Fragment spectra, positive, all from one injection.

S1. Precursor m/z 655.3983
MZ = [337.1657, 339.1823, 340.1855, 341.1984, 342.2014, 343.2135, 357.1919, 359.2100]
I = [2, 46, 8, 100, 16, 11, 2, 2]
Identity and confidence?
Ion formula probably C40H56NaO6+. RT 4.5 min.

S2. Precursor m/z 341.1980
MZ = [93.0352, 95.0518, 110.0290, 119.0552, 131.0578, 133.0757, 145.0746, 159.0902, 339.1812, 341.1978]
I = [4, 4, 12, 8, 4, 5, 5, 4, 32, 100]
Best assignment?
Ion formula probably C18H29O6+. May be an in-source fragment. RT 4.6 min.

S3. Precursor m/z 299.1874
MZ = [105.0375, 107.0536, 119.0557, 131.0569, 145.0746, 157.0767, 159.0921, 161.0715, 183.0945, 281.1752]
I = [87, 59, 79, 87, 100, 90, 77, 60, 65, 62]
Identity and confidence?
Mass differences fit H2O to 281.1752. Small ions: 159.0921 C10H11N2+. Possible markers: 159.0921 (tryptophan immonium). No formula scored well. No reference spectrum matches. RT 4.5 min.

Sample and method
Source: Sarcophyton glaucum
Acquired on: maXis
Run details: latitude and longitude as deposited: 7.18 N, 134.36 E; genotype: clade F; extract: dichloromethane-methanol (1:1); method: C18 reverse phase, ESI positive, maXis; material: soft coral tissue, dried
Study: Sarcophyton coral samples from Palau
MassIVE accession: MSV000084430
